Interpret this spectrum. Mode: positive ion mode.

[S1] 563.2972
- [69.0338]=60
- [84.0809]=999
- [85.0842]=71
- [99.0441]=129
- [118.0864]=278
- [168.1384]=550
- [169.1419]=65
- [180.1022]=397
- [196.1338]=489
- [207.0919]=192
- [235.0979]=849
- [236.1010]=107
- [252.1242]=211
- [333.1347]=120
Best ion formula, uncertain: C30H39N6O5+. Another ion of the same compound would help confirm this. (p = 0.83). Observed at 4.1 min.
Annotated peaks: 69.0338 = C4H5O+; 84.0809 = C5H10N+; 99.0441 = C5H7O2+; 118.0864 = C5H12NO2+; 168.1384 = C10H18NO+; 180.1022 = C10H14NO2+; 196.1338 = C11H18NO2+; 207.0919 = C14H11N2+; 235.0979 = C14H11N4+; 333.1347 = C19H17N4O2+
